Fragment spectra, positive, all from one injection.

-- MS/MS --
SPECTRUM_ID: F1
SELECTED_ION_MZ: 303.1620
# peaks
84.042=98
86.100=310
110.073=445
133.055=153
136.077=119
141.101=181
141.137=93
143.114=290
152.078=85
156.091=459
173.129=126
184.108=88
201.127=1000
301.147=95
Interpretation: No confident formula. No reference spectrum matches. Observed at 26 s.

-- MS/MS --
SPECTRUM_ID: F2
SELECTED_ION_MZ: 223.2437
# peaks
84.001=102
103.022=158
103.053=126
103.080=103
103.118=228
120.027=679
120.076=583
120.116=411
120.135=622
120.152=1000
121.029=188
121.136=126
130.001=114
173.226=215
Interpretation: No confident formula. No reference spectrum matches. Observed at 54 s.

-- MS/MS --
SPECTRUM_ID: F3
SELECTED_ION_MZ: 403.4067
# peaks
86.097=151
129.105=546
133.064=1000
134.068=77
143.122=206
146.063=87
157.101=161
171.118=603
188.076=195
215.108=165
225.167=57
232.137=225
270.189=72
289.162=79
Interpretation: Small ions: 157.101 C12H13+, 86.097 C5H12N+. No confident formula. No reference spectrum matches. Observed at 59 s.

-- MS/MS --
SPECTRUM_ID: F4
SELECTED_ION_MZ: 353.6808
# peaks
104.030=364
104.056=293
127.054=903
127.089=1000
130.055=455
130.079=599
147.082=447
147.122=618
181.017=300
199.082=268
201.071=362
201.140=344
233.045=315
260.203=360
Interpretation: Small ions: 147.122 C5H15N4O+, 127.054 C10H7+. No confident formula. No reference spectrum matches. Observed at 87 s.

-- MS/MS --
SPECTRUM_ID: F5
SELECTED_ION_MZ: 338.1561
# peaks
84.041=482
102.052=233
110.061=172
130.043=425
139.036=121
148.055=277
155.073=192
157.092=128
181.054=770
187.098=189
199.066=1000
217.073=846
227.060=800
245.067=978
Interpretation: No confident formula. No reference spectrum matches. Observed at 89 s.

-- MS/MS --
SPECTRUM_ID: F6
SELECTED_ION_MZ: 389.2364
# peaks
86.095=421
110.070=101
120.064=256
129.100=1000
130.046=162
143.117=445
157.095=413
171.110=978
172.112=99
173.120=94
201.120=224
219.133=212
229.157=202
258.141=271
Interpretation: Assigned ions: 143.117 C7H15N2O+, 86.095 C5H12N+. Ion C17H33N4O6+, likely [M+H]+ of C17H32N4O6; structure open. Observed at 95 s.

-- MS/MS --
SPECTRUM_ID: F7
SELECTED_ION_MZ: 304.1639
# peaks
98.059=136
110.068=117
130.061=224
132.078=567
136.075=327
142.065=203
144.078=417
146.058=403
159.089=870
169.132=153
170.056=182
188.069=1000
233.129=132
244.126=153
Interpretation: [M+H]+ of C16H21N3O3; a weak lead is Val-trp, CC(C)C(N)C(=O)NC(Cc1c[nH]c2ccccc12)C(=O)O or something close to it. Estimated probability 0.57. Observed at 163 s.
Possible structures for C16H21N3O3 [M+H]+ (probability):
Val-trp, CC(C)C(N)C(=O)NC(Cc1c[nH]c2ccccc12)C(=O)O: 57%
2-(2-aminopentanoylamino)-3-(1H-indol-3-yl)propanoic acid, CCCC(N)C(=O)NC(Cc1c[nH]c2ccccc12)C(=O)O: 7%
tryptophylvaline, CC(C)C(NC(=O)C(N)Cc1c[nH]c2ccccc12)C(=O)O: 4%
not listed: 32%

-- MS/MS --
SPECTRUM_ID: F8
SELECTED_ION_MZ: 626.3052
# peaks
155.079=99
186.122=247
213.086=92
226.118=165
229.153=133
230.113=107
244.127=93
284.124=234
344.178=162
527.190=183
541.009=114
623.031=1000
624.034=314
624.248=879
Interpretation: No confident formula. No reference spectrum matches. Observed at 289 s.

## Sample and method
Organism or sample type: Staphylococcus aureus
Acquired on: impact
Time: 0.5 h
Medium: CA-MHB
Method: positive polarity, MS2
Strain: LAC
Title: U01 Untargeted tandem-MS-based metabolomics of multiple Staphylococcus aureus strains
